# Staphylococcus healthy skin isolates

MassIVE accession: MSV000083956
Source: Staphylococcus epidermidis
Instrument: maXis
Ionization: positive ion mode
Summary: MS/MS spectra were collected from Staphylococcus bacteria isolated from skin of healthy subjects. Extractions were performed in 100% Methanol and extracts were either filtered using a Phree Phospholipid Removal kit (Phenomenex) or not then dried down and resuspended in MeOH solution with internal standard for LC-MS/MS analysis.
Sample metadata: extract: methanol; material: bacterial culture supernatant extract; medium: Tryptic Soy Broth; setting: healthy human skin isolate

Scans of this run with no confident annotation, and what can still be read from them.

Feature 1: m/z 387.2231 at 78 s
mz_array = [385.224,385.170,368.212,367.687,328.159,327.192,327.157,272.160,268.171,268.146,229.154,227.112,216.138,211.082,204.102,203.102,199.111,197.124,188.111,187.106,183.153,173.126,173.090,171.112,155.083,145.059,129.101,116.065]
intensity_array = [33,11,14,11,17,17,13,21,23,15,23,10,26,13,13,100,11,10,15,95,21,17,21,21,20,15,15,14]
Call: Ion C17H31N4O6+, likely [M+H]+ of C17H30N4O6; structure open. This scan alone may not settle the call.
Peak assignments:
- 327.192 C16H27N2O5+ (CH4N2O lost)
- 327.157 C15H23N2O6+ (C2H8N2 lost)
- 272.160 C12H22N3O4+
- 268.146 C16H18N3O+
- 229.154 C11H21N2O3+
- 227.112 C9H15N4O3+
- 216.138 C14H18NO+
- 211.082 C8H11N4O3+
- 204.102 C12H14NO2+
- 203.102 C8H15N2O4+
- 199.111 C14H15O+
- 197.124 C5H17N4O4+
- 187.106 C8H15N2O3+
- 171.112 C8H15N2O2+
- 145.059 C5H9N2O3+
- 129.101 C6H13N2O+

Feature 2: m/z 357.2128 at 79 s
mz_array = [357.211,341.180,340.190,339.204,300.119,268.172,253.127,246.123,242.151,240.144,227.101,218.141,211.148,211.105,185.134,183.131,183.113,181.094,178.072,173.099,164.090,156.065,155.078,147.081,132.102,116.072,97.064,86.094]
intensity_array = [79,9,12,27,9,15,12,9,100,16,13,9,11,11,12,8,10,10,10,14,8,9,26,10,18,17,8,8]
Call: Mass differences fit NH3 to 340.190, H2O to 339.204. Tentative formulas, best first: C16H29N4O5+ 0.74. If right, neutral C16H28N4O5, [M+H]+. Assuming C16H29N4O5+: fragments: 341.180 C15H25N4O5+, 340.190 C16H26N3O5+, 339.204 C16H27N4O4+, 253.127 C11H17N4O3+, 246.123 C13H16N3O2+, 242.151 C11H20N3O3+, 227.101 C10H15N2O4+, 211.105 C5H15N4O5+, 185.134 C14H17+, 183.113 C9H15N2O2+, 181.094 C4H13N4O4+, 178.072 C6H12NO5+, 156.065 C7H10NO3+, 147.081 C10H11O+, 132.102 C6H14NO2+, 116.072 C5H10NO2+, 97.064 C6H9O+.

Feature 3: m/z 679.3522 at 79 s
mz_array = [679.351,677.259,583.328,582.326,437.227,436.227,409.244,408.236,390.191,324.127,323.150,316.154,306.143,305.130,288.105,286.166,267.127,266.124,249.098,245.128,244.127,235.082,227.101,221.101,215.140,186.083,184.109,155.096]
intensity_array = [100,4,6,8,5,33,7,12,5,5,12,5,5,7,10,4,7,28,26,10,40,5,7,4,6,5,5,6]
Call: Best ion formula, uncertain: C29H47N10O9+. This scan alone may not settle the call.
Structure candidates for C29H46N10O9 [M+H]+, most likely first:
- CC(C)CC(NC(=O)CNC(=O)C(CCC(N)=O)NC(=O)C(N)Cc1cnc[nH]1)C(=O)N1CCCC1C(=O)NC(CCC(N)=O)C(=O)O (24%)
- CC(NC(=O)C(NC(=O)C(Cc1cnc[nH]1)NC(=O)C(N)CCC(N)=O)C(C)C)C(=O)N1CCCC1C(=O)NC(CCC(N)=O)C(=O)O (in silico) (3%)
- other (73%)
Peak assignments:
- 679.351 precursor
- 582.326 C26H44N7O8+ (C3H3N3O lost)
- 215.140 C10H19N2O3+
- 184.109 C8H14N3O2+

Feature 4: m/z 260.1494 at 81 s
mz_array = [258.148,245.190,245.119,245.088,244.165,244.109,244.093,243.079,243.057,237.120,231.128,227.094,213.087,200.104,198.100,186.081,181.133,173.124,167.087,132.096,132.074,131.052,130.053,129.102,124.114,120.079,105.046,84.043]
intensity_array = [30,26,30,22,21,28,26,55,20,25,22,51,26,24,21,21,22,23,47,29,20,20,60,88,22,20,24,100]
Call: Best ion formula, uncertain: C12H22NO5+. This scan alone may not settle the call. Much of the strong signal is not assigned to this ion.

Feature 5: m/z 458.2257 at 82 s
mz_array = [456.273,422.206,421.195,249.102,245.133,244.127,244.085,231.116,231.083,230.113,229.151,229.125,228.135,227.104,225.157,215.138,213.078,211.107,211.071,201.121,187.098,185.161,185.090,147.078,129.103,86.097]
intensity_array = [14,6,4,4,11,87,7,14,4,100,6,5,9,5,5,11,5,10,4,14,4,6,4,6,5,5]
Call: Ion C19H32N5O8+, likely [M+H]+ of C19H31N5O8; structure open.
Structure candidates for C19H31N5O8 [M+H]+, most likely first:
- CC(C)C(NC(=O)C(N)CCC(=O)O)C(=O)N1CCCC1C(=O)NC(CC(N)=O)C(=O)O (in silico) (16%)
- other (84%)
Peak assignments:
- 422.206 C19H28N5O6+ (2 H2O lost)
- 249.102 C16H13N2O+
- 230.113 C9H16N3O4+
- 228.135 C10H18N3O3+
- 215.138 C10H19N2O3+
- 211.107 C10H15N2O3+
- 211.071 C9H11N2O4+
- 147.078 C5H11N2O3+
- 129.103 C6H13N2O+
- 86.097 C5H12N+

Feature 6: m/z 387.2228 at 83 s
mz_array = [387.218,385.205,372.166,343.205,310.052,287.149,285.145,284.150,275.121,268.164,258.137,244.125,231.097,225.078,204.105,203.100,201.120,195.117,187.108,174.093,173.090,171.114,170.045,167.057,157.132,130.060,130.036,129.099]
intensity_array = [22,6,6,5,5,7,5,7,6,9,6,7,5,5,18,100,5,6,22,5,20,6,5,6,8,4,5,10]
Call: Ion C17H31N4O6+, likely [M+H]+ of C17H30N4O6; structure open. This scan alone may not settle the call.
Structure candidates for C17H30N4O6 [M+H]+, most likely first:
- CC(C)CC(N)C(=O)NC(C)C(=O)N1CCCC1C(=O)NC(CO)C(=O)O (in silico) (6%)
- CCC(C)C(N)C(=O)NC(C)C(=O)N1CCCC1C(=O)NC(CO)C(=O)O (in silico) (5%)
- other (89%)
Peak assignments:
- 285.145 C13H21N2O5+
- 284.150 C14H22NO5+
- 275.121 C11H19N2O6+
- 268.164 C13H22N3O3+
- 231.097 C9H15N2O5+
- 203.100 C8H15N2O4+
- 195.117 C15H15+
- 187.108 C8H15N2O3+
- 173.090 C7H13N2O3+
- 171.114 C8H15N2O2+
- 170.045 C7H8NO4+
- 157.132 C8H17N2O+
- 130.060 C4H8N3O2+

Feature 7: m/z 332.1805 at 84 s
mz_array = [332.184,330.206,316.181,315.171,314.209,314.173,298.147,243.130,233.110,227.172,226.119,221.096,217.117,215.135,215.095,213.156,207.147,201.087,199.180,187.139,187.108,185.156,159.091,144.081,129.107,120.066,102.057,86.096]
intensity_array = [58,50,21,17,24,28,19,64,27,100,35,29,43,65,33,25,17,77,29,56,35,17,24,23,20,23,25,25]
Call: Mass differences fit H2O to 314.173. By mass alone: 86.096 C5H12N+. Possible markers: 86.096 (leucine or isoleucine immonium).

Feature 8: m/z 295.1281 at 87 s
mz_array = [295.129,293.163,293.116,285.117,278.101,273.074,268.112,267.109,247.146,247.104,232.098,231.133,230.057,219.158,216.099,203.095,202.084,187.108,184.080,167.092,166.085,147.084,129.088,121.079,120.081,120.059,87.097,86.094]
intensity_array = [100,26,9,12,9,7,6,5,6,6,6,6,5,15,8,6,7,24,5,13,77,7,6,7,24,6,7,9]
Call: Tentatively Glutamylphenylalanine, NC(CCC(=O)NC(Cc1ccccc1)C(=O)O)C(=O)O (C14H18N2O5, [M+H]+).
Structure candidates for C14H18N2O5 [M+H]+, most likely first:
- Glutamylphenylalanine, NC(CCC(=O)NC(Cc1ccccc1)C(=O)O)C(=O)O (58%)
- 4-amino-4-[(1-carboxy-2-phenylethyl)carbamoyl]butanoic acid, NC(CCC(=O)O)C(=O)NC(Cc1ccccc1)C(=O)O (6%)
- CC(=O)NC(CO)C(=O)NC(Cc1ccccc1)C(=O)O (5%)
- other (31%)
Peak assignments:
- 295.129 precursor
- 278.101 C14H16NO5+ (NH3 lost)
- 232.098 C13H14NO3+ (CH5NO2 lost)
- 187.108 C8H15N2O3+
- 167.092 C6H15O5+
- 166.085 C9H12NO2+
- 120.081 C8H10N+

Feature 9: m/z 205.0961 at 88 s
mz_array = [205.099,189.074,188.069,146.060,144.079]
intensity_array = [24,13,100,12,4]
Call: [M+H]+ of C11H12N2O2, probably Tryptophan, NC(Cc1c[nH]c2ccccc12)C(=O)O. Likely class: Indoles and derivatives.
Structure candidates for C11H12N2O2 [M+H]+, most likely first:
- Tryptophan, NC(Cc1c[nH]c2ccccc12)C(=O)O (82%)
- other (18%)
Peak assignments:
- 205.099 precursor
- 188.069 C11H10NO2+ (NH3 lost)
- 146.060 C9H8NO+ (C2H5NO lost)
- 144.079 C10H10N+ (CH3NO2 lost)

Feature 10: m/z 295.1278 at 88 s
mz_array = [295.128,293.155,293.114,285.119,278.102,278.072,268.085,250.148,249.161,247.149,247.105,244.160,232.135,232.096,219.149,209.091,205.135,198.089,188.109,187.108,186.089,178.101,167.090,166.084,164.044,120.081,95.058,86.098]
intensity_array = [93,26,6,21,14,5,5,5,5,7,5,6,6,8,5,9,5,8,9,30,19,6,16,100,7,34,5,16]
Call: Tentatively Glutamylphenylalanine, NC(CCC(=O)NC(Cc1ccccc1)C(=O)O)C(=O)O (C14H18N2O5, [M+H]+).
Structure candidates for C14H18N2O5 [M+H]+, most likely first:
- Glutamylphenylalanine, NC(CCC(=O)NC(Cc1ccccc1)C(=O)O)C(=O)O (58%)
- other (42%)
Peak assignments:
- 295.128 precursor
- 278.102 C14H16NO5+ (NH3 lost)
- 247.105 C13H15N2O3+ (CH4O2 lost)
- 232.096 C13H14NO3+ (CH5NO2 lost)
- 209.091 C10H13N2O3+ (C4H6O2 lost)
- 205.135 C12H17N2O+ (C2H2O4 lost)
- 187.108 C8H15N2O3+
- 166.084 C9H12NO2+
- 120.081 C8H10N+
- 86.098 C5H12N+

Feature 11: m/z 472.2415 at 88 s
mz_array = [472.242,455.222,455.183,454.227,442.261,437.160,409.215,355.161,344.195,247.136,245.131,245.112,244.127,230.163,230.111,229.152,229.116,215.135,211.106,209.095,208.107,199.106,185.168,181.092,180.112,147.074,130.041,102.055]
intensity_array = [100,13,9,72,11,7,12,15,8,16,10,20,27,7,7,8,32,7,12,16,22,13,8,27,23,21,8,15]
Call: Ion C20H34N5O8+, likely [M+H]+ of C20H33N5O8; structure open. This scan alone may not settle the call.
Peak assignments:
- 472.242 precursor
- 454.227 C20H32N5O7+ (H2O lost)
- 355.161 C15H23N4O6+
- 209.095 C15H13O+
- 208.107 C10H14N3O2+
- 181.092 C4H13N4O4+
- 180.112 C9H14N3O+
- 102.055 C4H8NO2+

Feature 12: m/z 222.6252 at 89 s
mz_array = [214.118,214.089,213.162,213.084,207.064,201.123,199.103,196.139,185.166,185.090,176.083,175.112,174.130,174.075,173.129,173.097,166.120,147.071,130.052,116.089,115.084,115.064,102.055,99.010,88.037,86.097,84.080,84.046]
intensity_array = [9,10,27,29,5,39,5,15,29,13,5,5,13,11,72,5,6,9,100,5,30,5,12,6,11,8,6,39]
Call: No annotation.

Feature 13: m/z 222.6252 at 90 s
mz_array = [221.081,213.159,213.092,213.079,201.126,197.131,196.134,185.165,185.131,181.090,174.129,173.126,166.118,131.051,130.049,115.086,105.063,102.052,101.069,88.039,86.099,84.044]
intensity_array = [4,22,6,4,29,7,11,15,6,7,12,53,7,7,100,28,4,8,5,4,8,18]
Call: Unassigned.

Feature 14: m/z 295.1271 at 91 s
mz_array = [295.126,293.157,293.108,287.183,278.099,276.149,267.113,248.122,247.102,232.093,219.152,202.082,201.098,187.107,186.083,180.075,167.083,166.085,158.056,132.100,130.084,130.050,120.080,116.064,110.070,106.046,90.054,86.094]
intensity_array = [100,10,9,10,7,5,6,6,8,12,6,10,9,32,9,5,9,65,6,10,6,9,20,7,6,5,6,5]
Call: Tentatively Glutamylphenylalanine, NC(CCC(=O)NC(Cc1ccccc1)C(=O)O)C(=O)O (C14H18N2O5, [M+H]+). Likely class: Carboxylic acids and derivatives.
Structure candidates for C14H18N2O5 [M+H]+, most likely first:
- Glutamylphenylalanine, NC(CCC(=O)NC(Cc1ccccc1)C(=O)O)C(=O)O (58%)
- other (42%)
Peak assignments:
- 295.126 precursor
- 278.099 C14H16NO5+ (NH3 lost)
- 187.107 C8H15N2O3+
- 167.083 C8H11N2O2+
- 166.085 C9H12NO2+
- 132.100 C6H14NO2+
- 130.050 C5H8NO3+
- 120.080 C8H10N+
- 90.054 C3H8NO2+

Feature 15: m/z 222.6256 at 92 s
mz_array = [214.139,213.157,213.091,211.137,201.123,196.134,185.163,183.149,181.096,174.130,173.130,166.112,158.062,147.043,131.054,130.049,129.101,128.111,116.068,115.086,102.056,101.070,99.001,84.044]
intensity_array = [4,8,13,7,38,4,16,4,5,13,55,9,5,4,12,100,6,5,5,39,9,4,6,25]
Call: Unassigned.

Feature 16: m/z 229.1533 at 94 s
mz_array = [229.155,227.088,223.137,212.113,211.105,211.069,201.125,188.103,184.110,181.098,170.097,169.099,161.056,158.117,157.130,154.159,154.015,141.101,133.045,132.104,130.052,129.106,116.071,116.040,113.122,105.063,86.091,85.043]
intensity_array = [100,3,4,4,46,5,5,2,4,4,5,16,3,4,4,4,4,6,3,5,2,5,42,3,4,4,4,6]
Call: Ion formula C11H21N2O3+; adduct and structure open. Possibly formed in the source.

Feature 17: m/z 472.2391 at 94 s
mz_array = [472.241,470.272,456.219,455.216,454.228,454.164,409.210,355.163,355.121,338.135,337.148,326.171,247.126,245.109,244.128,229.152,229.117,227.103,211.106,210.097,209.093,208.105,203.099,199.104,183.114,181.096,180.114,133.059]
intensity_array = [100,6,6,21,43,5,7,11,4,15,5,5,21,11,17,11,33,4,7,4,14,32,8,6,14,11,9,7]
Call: Ion C20H34N5O8+, likely [M+H]+ of C20H33N5O8; structure open.
Peak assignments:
- 472.241 precursor
- 455.216 C20H31N4O8+ (NH3 lost)
- 454.228 C20H32N5O7+ (H2O lost)
- 409.210 C19H29N4O6+ (CH5NO2 lost)
- 355.163 C15H23N4O6+
- 355.121 C14H19N4O7+
- 338.135 C15H20N3O6+
- 326.171 C15H24N3O5+
- 247.126 C10H19N2O5+
- 244.128 C10H18N3O4+
- 229.152 C11H21N2O3+
- 229.117 C10H17N2O4+
- 227.103 C10H15N2O4+
- 209.093 C10H13N2O3+
- 199.104 C4H15N4O5+
- 183.114 C9H15N2O2+
- 180.114 C9H14N3O+

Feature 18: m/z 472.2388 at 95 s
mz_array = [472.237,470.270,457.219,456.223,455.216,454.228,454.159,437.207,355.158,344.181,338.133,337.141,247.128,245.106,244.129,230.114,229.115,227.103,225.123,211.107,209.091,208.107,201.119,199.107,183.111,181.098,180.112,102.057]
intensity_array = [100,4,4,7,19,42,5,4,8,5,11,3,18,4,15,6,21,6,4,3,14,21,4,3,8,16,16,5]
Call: Ion C20H34N5O8+, likely [M+H]+ of C20H33N5O8; structure open.
Peak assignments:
- 472.237 precursor
- 455.216 C20H31N4O8+ (NH3 lost)
- 454.228 C20H32N5O7+ (H2O lost)
- 437.207 C20H29N4O7+ (H2O + NH3 lost)
- 355.158 C15H23N4O6+
- 337.141 C16H21N2O6+
- 247.128 C10H19N2O5+
- 244.129 C10H18N3O4+
- 230.114 C9H16N3O4+
- 229.115 C5H17N4O6+
- 227.103 C10H15N2O4+
- 225.123 C11H17N2O3+
- 211.107 C10H15N2O3+
- 209.091 C10H13N2O3+
- 208.107 C10H14N3O2+
- 199.107 C9H15N2O3+
- 181.098 C9H13N2O2+
- 180.112 C9H14N3O+
- 102.057 C4H8NO2+

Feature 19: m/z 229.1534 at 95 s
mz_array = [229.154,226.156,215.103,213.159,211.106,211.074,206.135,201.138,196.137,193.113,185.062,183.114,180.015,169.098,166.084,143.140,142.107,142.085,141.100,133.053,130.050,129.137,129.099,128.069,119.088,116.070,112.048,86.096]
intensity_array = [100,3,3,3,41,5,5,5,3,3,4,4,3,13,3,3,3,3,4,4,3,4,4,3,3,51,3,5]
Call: Ion C11H21N2O3+, likely [M+H]+ of C11H20N2O3; structure open. Likely class: Carboxylic acids and derivatives. This scan alone may not settle the call.
Peak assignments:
- 229.154 precursor
- 183.114 C9H15N2O2+ (C2H6O lost)
- 169.098 C8H13N2O2+ (C3H8O lost)
- 166.084 C9H12NO2+ (C2H9NO lost)
- 142.085 C7H12NO2+ (C4H9NO lost)
- 130.050 C5H8NO3+ (C6H13N lost)
- 129.137 C7H17N2+
- 128.069 C6H10NO2+
- 116.070 C5H10NO2+
- 86.096 C5H12N+
